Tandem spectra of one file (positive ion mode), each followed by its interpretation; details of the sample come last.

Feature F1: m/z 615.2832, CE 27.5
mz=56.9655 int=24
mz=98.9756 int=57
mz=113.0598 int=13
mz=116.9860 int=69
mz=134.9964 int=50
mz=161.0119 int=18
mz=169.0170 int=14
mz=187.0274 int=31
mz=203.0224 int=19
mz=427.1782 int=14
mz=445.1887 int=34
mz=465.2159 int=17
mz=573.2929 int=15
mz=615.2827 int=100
Low-mass fragments fit 113.0598 C6H9O2+. Formula: undetermined. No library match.

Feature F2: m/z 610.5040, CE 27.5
mz=55.0551 int=28 <C4H7+>
mz=67.0549 int=100 <C5H7+>
mz=69.0706 int=39 <C5H9+>
mz=79.0548 int=41 <C6H7+>
mz=81.0704 int=98 <C6H9+>
mz=91.0543 int=26 <C7H7+>
mz=93.0702 int=47 <C7H9+>
mz=95.0859 int=84 <C7H11+>
mz=107.0858 int=28 <C8H11+>
mz=109.1014 int=42 <C8H13+>
mz=121.1012 int=31 <C9H13+>
mz=261.2203 int=26
mz=279.2312 int=50 <C18H31O2+>
mz=557.4553 int=30 <C36H61O4+ loss of 2 H2O + NH3>
A weak lead: FA 36:4;O4, C36H64O6, [M+NH4]+.

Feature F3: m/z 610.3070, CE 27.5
mz=69.0342 int=54 <C4H5O+>
mz=81.0704 int=35 <C6H9+>
mz=85.0289 int=100 <C4H5O2+>
mz=87.0445 int=47 <C4H7O2+>
mz=95.0495 int=31 <C6H7O+>
mz=95.0859 int=47 <C7H11+>
mz=97.0286 int=43 <C5H5O2+>
mz=121.1012 int=37 <C9H13+>
mz=123.0804 int=35 <C8H11O+>
mz=123.1168 int=49 <C9H15+>
mz=151.1116 int=42 <C10H15O+>
mz=251.1639 int=52 <C15H23O3+>
mz=263.1637 int=38 <C16H23O3+>
mz=281.1743 int=44 <C16H25O4+>
Best ion formula, uncertain: C27H48NO14+.

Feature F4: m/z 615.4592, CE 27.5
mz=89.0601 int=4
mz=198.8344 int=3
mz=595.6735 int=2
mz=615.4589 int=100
Best ion formula, uncertain: C36H64NaO6+.

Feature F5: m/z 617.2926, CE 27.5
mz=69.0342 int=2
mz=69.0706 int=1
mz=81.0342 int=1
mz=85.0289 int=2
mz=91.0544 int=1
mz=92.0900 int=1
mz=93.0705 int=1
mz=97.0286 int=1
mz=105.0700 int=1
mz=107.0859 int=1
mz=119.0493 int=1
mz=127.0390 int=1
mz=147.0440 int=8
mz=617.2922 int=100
Low-mass fragments fit 127.0390 C6H7O3+, 107.0859 C8H11+, 105.0700 C8H9+, 97.0286 C5H5O2+, 93.0705 C7H9+, 91.0544 C7H7+, 85.0289 C4H5O2+. Formula: undetermined. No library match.

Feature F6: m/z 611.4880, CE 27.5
mz=55.0550 int=27 <C4H7+>
mz=67.0549 int=80 <C5H7+>
mz=69.0706 int=34 <C5H9+>
mz=79.0546 int=38 <C6H7+>
mz=81.0703 int=100 <C6H9+>
mz=83.0860 int=19 <C6H11+>
mz=91.0546 int=21 <C7H7+>
mz=93.0702 int=53 <C7H9+>
mz=95.0858 int=86 <C7H11+>
mz=107.0855 int=33 <C8H11+>
mz=109.1012 int=38 <C8H13+>
mz=121.1011 int=26 <C9H13+>
mz=261.2203 int=20
mz=279.2308 int=54
Best ion formula, uncertain: C36H67O7+.
Candidates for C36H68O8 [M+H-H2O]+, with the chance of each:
- CCCCCC=CCC(O)C(O)CCCCCCCC(=O)OC(CCCCCCCC(=O)O)C(O)CCCCCCCCO (in silico) (7%)
- CCCCCC=CCC(O)C(O)CCCCCCCC(=O)OC(CCCCCCCC(=O)O)C(O)CC(O)CCCCCC (in silico) (6%)
- something else (87%)

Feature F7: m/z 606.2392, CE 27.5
mz=55.0551 int=66 <C4H7+>
mz=59.0499 int=63 <C3H7O+>
mz=69.0342 int=50 <C4H5O+>
mz=81.0340 int=37 <C5H5O+>
mz=83.0497 int=100 <C5H7O+>
mz=85.0289 int=89 <C4H5O2+>
mz=97.0287 int=82 <C5H5O2+>
mz=101.0600 int=54 <C5H9O2+>
mz=109.0286 int=43 <C6H5O2+>
mz=127.0389 int=56 <C6H7O3+>
mz=145.0493 int=28 <C6H9O4+>
mz=147.0439 int=85 <C9H7O2+>
mz=245.1014 int=92 <C11H17O6+>
mz=263.1121 int=26 <C11H19O7+>
Best ion formula, uncertain: C26H40NO15+.

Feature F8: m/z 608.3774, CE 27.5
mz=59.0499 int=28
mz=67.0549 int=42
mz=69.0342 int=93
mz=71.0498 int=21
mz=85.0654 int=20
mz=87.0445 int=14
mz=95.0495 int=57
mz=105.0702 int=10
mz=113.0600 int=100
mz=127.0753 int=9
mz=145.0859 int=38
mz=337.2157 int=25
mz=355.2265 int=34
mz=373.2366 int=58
Low-mass fragments fit 145.0859 C7H13O3+, 127.0753 C7H11O2+, 113.0600 C6H9O2+, 105.0702 C8H9+, 95.0495 C6H7O+, 87.0445 C4H7O2+, 85.0654 C5H9O+, 71.0498 C4H7O+. Formula: undetermined. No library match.

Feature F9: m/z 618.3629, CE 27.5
mz=57.0707 int=7 <C4H9+>
mz=59.0499 int=11 <C3H7O+>
mz=67.0549 int=33 <C5H7+>
mz=69.0342 int=16 <C4H5O+>
mz=71.0498 int=24 <C4H7O+>
mz=85.0653 int=32 <C5H9O+>
mz=95.0495 int=36 <C6H7O+>
mz=105.0701 int=8 <C8H9+>
mz=107.0858 int=6 <C8H11+>
mz=113.0599 int=100 <C6H9O2+>
mz=145.0858 int=22 <C7H13O3+>
mz=337.2155 int=17 <C23H29O2+>
mz=355.2261 int=18 <C23H31O3+>
mz=373.2367 int=30 <C23H33O4+>
Best ion formula, uncertain: C34H52NO9+.

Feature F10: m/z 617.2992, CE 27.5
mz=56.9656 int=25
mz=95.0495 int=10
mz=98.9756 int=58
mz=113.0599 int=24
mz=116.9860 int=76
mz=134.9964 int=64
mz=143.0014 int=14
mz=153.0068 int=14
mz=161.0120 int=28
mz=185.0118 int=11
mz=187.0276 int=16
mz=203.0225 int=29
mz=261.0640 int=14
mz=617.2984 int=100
Low-mass fragments fit 113.0599 C6H9O2+, 95.0495 C6H7O+. Formula: undetermined. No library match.

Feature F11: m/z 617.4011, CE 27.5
mz=55.0551 int=3 <C4H7+>
mz=67.0549 int=9 <C5H7+>
mz=69.0706 int=6 <C5H9+>
mz=79.0548 int=7 <C6H7+>
mz=81.0704 int=9 <C6H9+>
mz=91.0549 int=4 <C7H7+>
mz=93.0703 int=9 <C7H9+>
mz=95.0859 int=7 <C7H11+>
mz=105.0702 int=3 <C8H9+>
mz=107.0857 int=3 <C8H11+>
mz=109.1015 int=2 <C8H13+>
mz=119.0859 int=3 <C9H11+>
mz=283.1511 int=14 <C13H24NaO5+>
mz=617.4012 int=100 <C34H58NaO8+ precursor>
Likely formula C34H58O8 ([M+Na]+, ion C34H58NaO8+).

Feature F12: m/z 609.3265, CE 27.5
mz=69.0341 int=47 <C4H5O+>
mz=81.0704 int=28 <C6H9+>
mz=85.0289 int=40 <C4H5O2+>
mz=85.0652 int=33 <C5H9O+>
mz=87.0445 int=27 <C4H7O2+>
mz=97.0287 int=35 <C5H5O2+>
mz=115.0390 int=25 <C5H7O3+>
mz=131.0853 int=21 <C10H11+>
mz=145.1010 int=19 <C11H13+>
mz=157.1009 int=26 <C12H13+>
mz=159.1165 int=27 <C12H15+>
mz=279.2099 int=23
mz=297.2205 int=100
mz=315.2312 int=24 <C21H31O2+>
Likely formula C32H48O11 ([M+H]+, ion C32H49O11+). Class: Steroids and steroid derivatives.

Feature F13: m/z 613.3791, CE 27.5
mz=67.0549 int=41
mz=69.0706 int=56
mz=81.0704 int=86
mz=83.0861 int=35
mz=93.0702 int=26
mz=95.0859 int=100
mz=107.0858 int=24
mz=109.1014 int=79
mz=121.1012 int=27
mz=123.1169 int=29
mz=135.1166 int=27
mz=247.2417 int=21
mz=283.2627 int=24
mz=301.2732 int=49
Ranked ion formulas (unconfirmed): C29H57O13+, score 0.64. If right, neutral C29H56O13, [M+H]+. Assuming C29H57O13+: peaks explained: 301.2732 C18H37O3+, 283.2627 C18H35O2+, 247.2417 C18H31+, 135.1166 C10H15+, 123.1169 C9H15+, 121.1012 C9H13+, 109.1014 C8H13+, 107.0858 C8H11+, 95.0859 C7H11+, 93.0702 C7H9+, 83.0861 C6H11+, 81.0704 C6H9+, 69.0706 C5H9+, 67.0549 C5H7+. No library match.

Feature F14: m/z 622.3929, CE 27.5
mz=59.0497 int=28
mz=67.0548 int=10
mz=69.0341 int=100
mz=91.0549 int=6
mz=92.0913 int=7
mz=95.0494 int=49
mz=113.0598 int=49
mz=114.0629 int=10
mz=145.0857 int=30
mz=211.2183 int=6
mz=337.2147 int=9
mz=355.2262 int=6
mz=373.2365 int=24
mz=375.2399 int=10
Low-mass fragments fit 145.0857 C7H13O3+, 113.0598 C6H9O2+, 95.0494 C6H7O+, 67.0548 C5H7+, 59.0497 C3H7O+. Formula: undetermined. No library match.

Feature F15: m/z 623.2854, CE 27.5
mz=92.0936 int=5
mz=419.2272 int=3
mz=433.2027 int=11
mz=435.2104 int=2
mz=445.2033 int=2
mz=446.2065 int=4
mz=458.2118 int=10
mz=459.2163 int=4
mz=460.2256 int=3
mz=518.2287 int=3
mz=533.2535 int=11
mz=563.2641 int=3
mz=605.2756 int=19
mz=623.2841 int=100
Losses from the precursor: H2O to 605.2756, C2H4O2 to 563.2641. Formula: undetermined. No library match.

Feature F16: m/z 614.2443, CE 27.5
mz=79.0548 int=12 <C6H7+>
mz=107.0494 int=45 <C7H7O+>
mz=145.0648 int=14 <C10H9O+>
mz=161.0595 int=8 <C10H9O2+>
mz=167.0701 int=100 <C9H11O3+>
mz=181.0493 int=99 <C9H9O4+>
mz=187.0750 int=8 <C12H11O2+>
mz=201.0540 int=9 <C12H9O3+>
mz=233.0804 int=38 <C13H13O4+>
mz=235.0960 int=17 <C13H15O4+>
mz=251.0904 int=10
mz=263.0915 int=8 <C14H15O5+>
mz=417.1535 int=56 <C22H25O8+>
mz=435.1643 int=8 <C22H27O9+>
Tentatively COc1cc(C(=O)C2COC(c3cc(OC)c(OC4OC(CO)C(O)C(O)C4O)c(OC)c3)C2CO)cc(OC)c1O or a related isomer (C28H36O14, [M+NH4]+). Class: Lignan glycosides.

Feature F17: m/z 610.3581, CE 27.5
mz=59.0499 int=10 <C3H7O+>
mz=67.0548 int=11 <C5H7+>
mz=69.0341 int=15 <C4H5O+>
mz=85.0289 int=31 <C4H5O2+>
mz=85.0653 int=15 <C5H9O+>
mz=87.0445 int=100 <C4H7O2+>
mz=95.0495 int=9 <C6H7O+>
mz=105.0702 int=9 <C8H9+>
mz=107.0859 int=9 <C8H11+>
mz=113.0599 int=15 <C6H9O2+>
mz=145.1007 int=9 <C11H13+>
mz=337.2158 int=26
mz=355.2257 int=27
mz=373.2366 int=40 <C23H33O4+>
Tentatively COC1C(O)C(C)OC(OC2CCC3(C)C(CCC4C3CCC3(C)C(C5=CC(=O)OC5)C(OC(C)=O)CC43O)C2)C1O or a related isomer (C32H48O10, [M+NH4]+). Class: Steroids and steroid derivatives.
Candidates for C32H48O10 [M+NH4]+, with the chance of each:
- COC1C(O)C(C)OC(OC2CCC3(C)C(CCC4C3CCC3(C)C(C5=CC(=O)OC5)C(OC(C)=O)CC43O)C2)C1O (19%)
- COC1C(O)C(C)OC(OC2CC3CCC4C(CCC5(C)C(C6=CC(=O)OC6)CCC45O)C3(C)C(OC(C)=O)C2)C1O (19%)
- something else (62%)

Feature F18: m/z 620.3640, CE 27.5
mz=55.0186 int=31 <C3H3O+>
mz=67.0549 int=80 <C5H7+>
mz=69.0341 int=71 <C4H5O+>
mz=79.0547 int=66 <C6H7+>
mz=81.0340 int=68 <C5H5O+>
mz=81.0704 int=77 <C6H9+>
mz=85.0289 int=32 <C4H5O2+>
mz=93.0702 int=71 <C7H9+>
mz=95.0858 int=62 <C7H11+>
mz=97.0287 int=56 <C5H5O2+>
mz=99.0443 int=100 <C5H7O2+>
mz=109.0286 int=51 <C6H5O2+>
mz=127.0388 int=90 <C6H7O3+>
mz=423.2734 int=69 <C24H39O6+>
Tentatively CCC=CCC=CCC=CCCCCCCCC(=O)OCC1OC(CO)(OC2OC(CO)C(O)C(O)C2O)C(O)C1O or a related isomer (C30H50O12, [M+NH4]+).
Candidates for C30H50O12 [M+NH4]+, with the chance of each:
- CCC=CCC=CCC=CCCCCCCCC(=O)OCC1OC(CO)(OC2OC(CO)C(O)C(O)C2O)C(O)C1O (8%)
- CCC=CCC=CCC=CCCCCCCCC(=O)OCC1OC(OC2(CO)OC(CO)C(O)C2O)C(O)C(O)C1O (7%)
- CCC=CCC=CCC=CCCCCCCCC(=O)OCC1(OC2OC(CO)C(O)C(O)C2O)OC(CO)C(O)C1O (7%)
- something else (78%)

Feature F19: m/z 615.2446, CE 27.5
mz=134.0598 int=35 <C8H8NO+>
mz=138.0548 int=30 <C7H8NO2+>
mz=166.0495 int=23 <C8H8NO3+>
mz=178.0495 int=100 <C9H8NO3+>
mz=210.1146 int=19 <C14H14N2+•>
mz=257.1278 int=34 <C15H17N2O2+>
mz=271.1072 int=37 <C15H15N2O3+>
mz=272.1148 int=49 <C15H16N2O3+•>
mz=285.1226 int=71
mz=301.1175 int=44 <C16H17N2O4+>
mz=303.1331 int=43 <C16H19N2O4+>
mz=571.2540 int=44 <C32H35N4O6+ loss of CO2>
mz=597.2330 int=37 <C33H33N4O7+ loss of H2O>
mz=615.2428 int=82 <C33H35N4O8+ precursor>
Likely formula C33H34N4O8 ([M+H]+, ion C33H35N4O8+). Class: Tetrapyrroles and derivatives.

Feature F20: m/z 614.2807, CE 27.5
mz=57.0343 int=13 <C3H5O+>
mz=75.0446 int=36 <C3H7O2+>
mz=107.0494 int=17 <C7H7O+>
mz=145.0647 int=23 <C10H9O+>
mz=156.0568 int=14 <C11H8O+•>
mz=167.0700 int=100 <C9H11O3+>
mz=173.0595 int=34 <C11H9O2+>
mz=190.0622 int=20 <C11H10O3+•>
mz=205.0856 int=32 <C12H13O3+>
mz=217.0856 int=55 <C13H13O3+>
mz=231.1011 int=21 <C14H15O3+>
mz=383.1484 int=22
mz=385.1639 int=21
mz=401.1586 int=11
Likely formula C29H40O13 ([M+NH4]+, ion C29H44NO13+).

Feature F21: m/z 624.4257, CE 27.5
mz=81.0704 int=21 <C6H9+>
mz=93.0702 int=18 <C7H9+>
mz=95.0858 int=36 <C7H11+>
mz=107.0857 int=28 <C8H11+>
mz=109.1015 int=20 <C8H13+>
mz=119.0857 int=21 <C9H11+>
mz=121.1012 int=21 <C9H13+>
mz=123.0442 int=24 <C7H7O2+>
mz=133.1012 int=12 <C10H13+>
mz=135.1167 int=15 <C10H15+>
mz=145.1008 int=16 <C11H13+>
mz=157.1011 int=15 <C12H13+>
mz=391.3347 int=24
mz=437.3403 int=100 <C30H45O2+>
Likely formula C38H54O6 ([M+NH4]+, ion C38H58NO6+). Class: Prenol lipids.

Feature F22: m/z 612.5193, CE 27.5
mz=55.0550 int=36 <C4H7+>
mz=67.0549 int=82 <C5H7+>
mz=69.0704 int=34 <C5H9+>
mz=79.0546 int=31 <C6H7+>
mz=81.0703 int=100 <C6H9+>
mz=83.0861 int=26 <C6H11+>
mz=93.0701 int=56 <C7H9+>
mz=95.0858 int=84 <C7H11+>
mz=105.0699 int=21 <C8H9+>
mz=107.0856 int=28 <C8H11+>
mz=109.1015 int=45 <C8H13+>
mz=121.1013 int=27 <C9H13+>
mz=279.2315 int=31 <C18H31O2+>
mz=577.4812 int=22 <C36H65O5+ loss of H2O + NH3>
Best ion formula, uncertain: C36H70NO6+.

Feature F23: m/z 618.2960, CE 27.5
mz=57.0343 int=25 <C3H5O+>
mz=59.0499 int=5 <C3H7O+>
mz=69.0341 int=78 <C4H5O+>
mz=81.0341 int=6 <C5H5O+>
mz=85.0289 int=100 <C4H5O2+>
mz=87.0445 int=44 <C4H7O2+>
mz=97.0287 int=66 <C5H5O2+>
mz=99.0441 int=6 <C5H7O2+>
mz=115.0391 int=48 <C5H7O3+>
mz=127.0389 int=17 <C6H7O3+>
mz=133.0494 int=51 <C5H9O4+>
mz=145.0493 int=22 <C6H9O4+>
mz=163.0598 int=10 <C6H11O5+>
mz=259.0808 int=6 <C11H15O7+>
Best ion formula, uncertain: C25H48NO16+.

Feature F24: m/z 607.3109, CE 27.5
mz=81.0704 int=14 <C6H9+>
mz=93.0702 int=19 <C7H9+>
mz=95.0858 int=45 <C7H11+>
mz=105.0701 int=23 <C8H9+>
mz=107.0858 int=15 <C8H11+>
mz=119.0855 int=18 <C9H11+>
mz=121.1012 int=28 <C9H13+>
mz=123.0804 int=17 <C8H11O+>
mz=133.1010 int=16 <C10H13+>
mz=159.1166 int=14 <C12H15+>
mz=173.1321 int=24 <C13H17+>
mz=279.2103 int=17 <C21H27+>
mz=295.2049 int=15 <C21H27O+>
mz=297.2207 int=100 <C21H29O+>
Best ion formula, uncertain: C32H47O11+.

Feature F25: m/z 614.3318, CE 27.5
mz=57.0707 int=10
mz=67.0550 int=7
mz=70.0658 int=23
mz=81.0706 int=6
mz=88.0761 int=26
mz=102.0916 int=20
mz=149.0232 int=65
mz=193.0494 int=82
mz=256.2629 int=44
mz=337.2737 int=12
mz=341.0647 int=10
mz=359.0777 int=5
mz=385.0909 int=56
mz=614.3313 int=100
Ranked ion formulas (unconfirmed): C34H48NO9+, score 0.75. Assuming C34H48NO9+: main product ions: 385.0909 C20H17O8+, 341.0647 C18H13O7+, 337.2737 C21H37O3+, 256.2629 C16H34NO+, 193.0494 C10H9O4+, 149.0232 C8H5O3+, 81.0706 C6H9+, 67.0550 C5H7+, 57.0707 C4H9+. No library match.

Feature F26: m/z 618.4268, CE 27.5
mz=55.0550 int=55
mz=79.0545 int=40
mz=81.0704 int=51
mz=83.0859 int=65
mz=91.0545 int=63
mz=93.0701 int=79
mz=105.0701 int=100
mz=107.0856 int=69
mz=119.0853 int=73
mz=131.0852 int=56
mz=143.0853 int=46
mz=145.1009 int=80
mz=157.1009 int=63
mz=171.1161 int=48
Low-mass fragments fit 157.1009 C12H13+, 145.1009 C11H13+, 143.0853 C11H11+, 131.0852 C10H11+, 119.0853 C9H11+, 107.0856 C8H11+, 105.0701 C8H9+, 93.0701 C7H9+, 91.0545 C7H7+, 83.0859 C6H11+, 81.0704 C6H9+, 79.0545 C6H7+. Often a marker: 91.0545 (benzyl or tropylium); isomers are possible. Formula: undetermined. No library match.

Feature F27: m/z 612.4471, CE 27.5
mz=55.0551 int=34 <C4H7+>
mz=67.0549 int=96 <C5H7+>
mz=79.0548 int=64 <C6H7+>
mz=81.0340 int=100 <C5H5O+>
mz=81.0703 int=87 <C6H9+>
mz=91.0546 int=58 <C7H7+>
mz=93.0702 int=74 <C7H9+>
mz=95.0858 int=57 <C7H11+>
mz=105.0703 int=42 <C8H9+>
mz=107.0859 int=31 <C8H11+>
mz=119.0857 int=38 <C9H11+>
mz=267.1586 int=66 <C15H23O4+>
mz=335.2574 int=61 <C21H35O3+>
mz=527.3721 int=43 <C33H51O5+ loss of CH11NO3>
Likely formula C34H58O8 ([M+NH4]+, ion C34H62NO8+).

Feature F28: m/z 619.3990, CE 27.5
mz=81.0705 int=34 <C6H9+>
mz=91.0545 int=30 <C7H7+>
mz=93.0703 int=30 <C7H9+>
mz=95.0859 int=42 <C7H11+>
mz=105.0703 int=24 <C8H9+>
mz=107.0859 int=48 <C8H11+>
mz=109.1013 int=31 <C8H13+>
mz=119.0492 int=43 <C8H7O+>
mz=119.0856 int=41 <C9H11+>
mz=121.1010 int=28 <C9H13+>
mz=133.1012 int=29 <C10H13+>
mz=147.0439 int=100 <C9H7O2+>
mz=175.1481 int=28 <C13H19+>
mz=437.3397 int=29
Tentatively 3-O-cis-Coumaroylmaslinic acid, CC1(C)CCC2(C(=O)O)CCC3(C)C(=CCC4C5(C)CC(O)C(OC(=O)C=Cc6ccc(O)cc6)C(C)(C)C5CCC43C)C2C1 or a related isomer (C39H54O6, [M+H]+). Class: Prenol lipids.
Candidates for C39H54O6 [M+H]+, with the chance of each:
- 3-O-cis-Coumaroylmaslinic acid, CC1(C)CCC2(C(=O)O)CCC3(C)C(=CCC4C5(C)CC(O)C(OC(=O)C=Cc6ccc(O)cc6)C(C)(C)C5CCC43C)C2C1 (12%)
- CC1CCC2(C(=O)O)CCC3(C)C(=CCC4C5(C)CC(O)C(OC(=O)C=Cc6ccc(O)cc6)C(C)(C)C5CCC43C)C2C1C (7%)
- coumaroylhederagenin, CC1(C)CCC2(C(=O)O)CCC3(C)C(=CCC4C5(C)CCC(O)C(C)(COC(=O)C=Cc6ccc(O)cc6)C5CCC43C)C2C1 (3%)
- something else (78%)

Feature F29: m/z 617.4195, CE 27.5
mz=79.0547 int=42 <C6H7+>
mz=81.0703 int=49 <C6H9+>
mz=91.0547 int=57 <C7H7+>
mz=93.0703 int=67 <C7H9+>
mz=105.0702 int=100 <C8H9+>
mz=107.0858 int=53 <C8H11+>
mz=119.0856 int=62 <C9H11+>
mz=121.1012 int=58 <C9H13+>
mz=131.0855 int=46 <C10H11+>
mz=133.1011 int=34 <C10H13+>
mz=143.0851 int=34 <C11H11+>
mz=145.1010 int=59 <C11H13+>
mz=157.1010 int=48 <C12H13+>
mz=167.1061 int=49 <C10H15O2+>
Best ion formula, uncertain: C40H57O5+.

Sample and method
Study organism: Crataegus pinnatifida
Mass spectrometer: Q Exactive
Study: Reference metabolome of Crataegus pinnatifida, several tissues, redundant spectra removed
